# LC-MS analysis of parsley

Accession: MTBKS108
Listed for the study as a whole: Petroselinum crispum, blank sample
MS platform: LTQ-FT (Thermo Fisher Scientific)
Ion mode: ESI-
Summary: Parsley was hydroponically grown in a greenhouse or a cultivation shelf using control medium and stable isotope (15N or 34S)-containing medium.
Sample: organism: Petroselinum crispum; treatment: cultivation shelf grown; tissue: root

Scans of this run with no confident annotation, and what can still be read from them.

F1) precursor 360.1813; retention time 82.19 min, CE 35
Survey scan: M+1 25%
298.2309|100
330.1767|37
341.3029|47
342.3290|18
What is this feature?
Tentative composition C20H26NO5-. A better scan would help confirm this. Much of the strong signal is not assigned to this ion.

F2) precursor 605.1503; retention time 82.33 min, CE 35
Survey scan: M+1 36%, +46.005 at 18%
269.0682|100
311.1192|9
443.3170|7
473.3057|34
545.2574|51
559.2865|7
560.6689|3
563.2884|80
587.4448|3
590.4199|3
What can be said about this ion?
Tentative composition C28H29O15-. Much of the strong signal is not assigned to this ion.

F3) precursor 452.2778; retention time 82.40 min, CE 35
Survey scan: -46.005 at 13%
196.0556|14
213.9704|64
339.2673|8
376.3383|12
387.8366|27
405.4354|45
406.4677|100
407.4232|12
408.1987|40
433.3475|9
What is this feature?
Tentative composition C21H43NO7P-. A better scan would help confirm this. Much of the strong signal is not assigned to this ion.

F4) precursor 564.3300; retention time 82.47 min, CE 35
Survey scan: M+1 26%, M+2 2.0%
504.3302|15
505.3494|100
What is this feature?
Tentative composition C27H51NO9P-. A better scan would help confirm this. Much of the strong signal is not assigned to this ion.

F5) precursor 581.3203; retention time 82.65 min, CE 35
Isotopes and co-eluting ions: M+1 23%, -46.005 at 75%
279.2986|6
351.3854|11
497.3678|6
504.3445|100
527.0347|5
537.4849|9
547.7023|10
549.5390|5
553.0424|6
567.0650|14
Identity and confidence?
Ranked ion formulas (unconfirmed): C35H44F3N2S- (score 0.09, explains 39%). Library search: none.

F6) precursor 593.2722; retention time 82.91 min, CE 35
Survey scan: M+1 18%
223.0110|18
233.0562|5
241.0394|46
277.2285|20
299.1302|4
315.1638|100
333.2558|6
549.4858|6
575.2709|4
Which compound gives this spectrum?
No formula scored well. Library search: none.

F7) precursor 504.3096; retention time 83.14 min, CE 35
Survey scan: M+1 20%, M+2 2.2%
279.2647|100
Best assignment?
Ion formula C25H47NO7P-; adduct and structure open. A better scan would help confirm this.

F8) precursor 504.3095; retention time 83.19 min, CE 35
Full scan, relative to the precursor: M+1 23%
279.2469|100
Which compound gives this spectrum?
Tentative composition C25H47NO7P-.

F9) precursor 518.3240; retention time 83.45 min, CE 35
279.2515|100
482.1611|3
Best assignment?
Tentative composition C26H49NO7P-. A better scan would help confirm this. Much of the strong signal is not assigned to this ion. The spectrum may be mixed.

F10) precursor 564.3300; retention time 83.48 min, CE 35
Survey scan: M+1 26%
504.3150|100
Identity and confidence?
Tentative composition C27H51NO9P-. A better scan would help confirm this.

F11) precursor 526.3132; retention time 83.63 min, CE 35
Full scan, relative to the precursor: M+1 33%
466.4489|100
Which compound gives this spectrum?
Tentative composition C24H49NO9P-. A better scan would help confirm this. Much of the strong signal is not assigned to this ion.

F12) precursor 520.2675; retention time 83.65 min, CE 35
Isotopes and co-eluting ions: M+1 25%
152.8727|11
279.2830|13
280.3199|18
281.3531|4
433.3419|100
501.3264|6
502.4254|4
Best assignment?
Tentative composition C24H43NO9P-. A better scan would help confirm this. Much of the strong signal is not assigned to this ion.

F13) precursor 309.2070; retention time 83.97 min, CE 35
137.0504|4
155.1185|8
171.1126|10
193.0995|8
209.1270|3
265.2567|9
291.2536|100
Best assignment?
Tentative composition C18H29O4-. Much of the strong signal is not assigned to this ion.

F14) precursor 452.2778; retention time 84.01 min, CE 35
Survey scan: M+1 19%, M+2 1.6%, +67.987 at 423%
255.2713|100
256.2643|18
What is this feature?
Tentative composition C21H43NO7P-. A better scan would help confirm this.

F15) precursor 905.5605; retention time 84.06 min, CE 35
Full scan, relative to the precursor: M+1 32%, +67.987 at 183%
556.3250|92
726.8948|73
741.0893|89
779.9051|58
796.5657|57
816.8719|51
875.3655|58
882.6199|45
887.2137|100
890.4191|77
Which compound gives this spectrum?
Tentative composition C42H87N2O14P2-. Another ion of the same compound would help confirm this. Much of the strong signal is not assigned to this ion.

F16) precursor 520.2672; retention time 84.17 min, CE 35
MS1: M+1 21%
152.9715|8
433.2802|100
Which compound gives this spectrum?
Ion formula C24H43NO9P-; adduct and structure open. A better scan would help confirm this.

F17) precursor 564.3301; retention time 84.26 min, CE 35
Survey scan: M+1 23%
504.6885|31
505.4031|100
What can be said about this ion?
Ion formula C27H51NO9P-; adduct and structure open. A better scan would help confirm this. Much of the strong signal is not assigned to this ion.

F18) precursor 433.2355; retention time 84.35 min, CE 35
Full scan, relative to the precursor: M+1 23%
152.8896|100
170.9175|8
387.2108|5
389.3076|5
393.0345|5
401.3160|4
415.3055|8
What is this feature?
Tentative composition C21H38O7P-. A better scan would help confirm this. Much of the strong signal is not assigned to this ion.

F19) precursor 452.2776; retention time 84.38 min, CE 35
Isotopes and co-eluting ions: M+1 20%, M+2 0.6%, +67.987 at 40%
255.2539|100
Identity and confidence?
Tentative composition C21H43NO7P-. A better scan would help confirm this.

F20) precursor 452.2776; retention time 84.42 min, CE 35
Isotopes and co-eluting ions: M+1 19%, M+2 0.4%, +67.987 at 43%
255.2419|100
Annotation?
Tentative composition C21H43NO7P-. A better scan would help confirm this.

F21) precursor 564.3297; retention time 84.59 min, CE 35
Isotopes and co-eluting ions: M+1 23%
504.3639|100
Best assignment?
Ion formula C27H51NO9P-; adduct and structure open. A better scan would help confirm this. Much of the strong signal is not assigned to this ion.

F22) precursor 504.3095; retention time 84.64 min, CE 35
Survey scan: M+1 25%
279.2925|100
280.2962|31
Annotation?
Likely formula C25H48NO7P ([M-H]-, ion C25H47NO7P-). A better scan would help confirm this.
Possible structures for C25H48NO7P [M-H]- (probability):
  CCCCCC=CCC=CCCCCCCCC(=O)OCC(O)COP(=O)(O)OCCN(C)C (in silico): 0.12
  CCCCCC=CCC=CCCCCCCCC(=O)OC(CO)COP(=O)(O)OCCN(C)C: 0.12
  other: 0.76

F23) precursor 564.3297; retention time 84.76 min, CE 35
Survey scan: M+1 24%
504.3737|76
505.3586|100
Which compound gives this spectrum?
Tentative composition C27H51NO9P-. Another ion of the same compound would help confirm this.

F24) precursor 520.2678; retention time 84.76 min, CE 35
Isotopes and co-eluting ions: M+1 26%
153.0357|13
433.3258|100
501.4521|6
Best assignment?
Tentative composition C24H43NO9P-. A better scan would help confirm this. Much of the strong signal is not assigned to this ion.

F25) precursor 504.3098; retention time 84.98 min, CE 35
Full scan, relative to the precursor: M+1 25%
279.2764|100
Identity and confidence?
Ion formula C25H47NO7P-; adduct and structure open. A better scan would help confirm this.

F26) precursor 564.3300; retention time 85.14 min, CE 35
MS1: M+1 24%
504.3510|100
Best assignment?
Ion formula C27H51NO9P-; adduct and structure open. A better scan would help confirm this.

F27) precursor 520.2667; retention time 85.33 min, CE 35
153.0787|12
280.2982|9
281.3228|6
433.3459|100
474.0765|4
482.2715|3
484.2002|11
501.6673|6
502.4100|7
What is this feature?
Tentative composition C24H43NO9P-. A better scan would help confirm this. Much of the strong signal is not assigned to this ion. The spectrum may be mixed.

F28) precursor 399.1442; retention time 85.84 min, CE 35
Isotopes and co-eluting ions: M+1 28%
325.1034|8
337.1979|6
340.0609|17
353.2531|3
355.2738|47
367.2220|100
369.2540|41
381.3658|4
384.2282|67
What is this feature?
Tentative composition C22H23O7-. A better scan would help confirm this. Much of the strong signal is not assigned to this ion.

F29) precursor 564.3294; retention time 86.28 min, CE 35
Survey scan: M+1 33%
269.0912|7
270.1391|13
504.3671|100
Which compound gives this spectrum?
Tentative composition C27H51NO9P-. A better scan would help confirm this. Much of the strong signal is not assigned to this ion.

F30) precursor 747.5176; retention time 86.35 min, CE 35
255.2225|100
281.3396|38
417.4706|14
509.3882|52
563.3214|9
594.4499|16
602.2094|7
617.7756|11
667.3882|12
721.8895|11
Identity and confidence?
Tentative composition C40H76O10P-. The spectrum may be mixed.
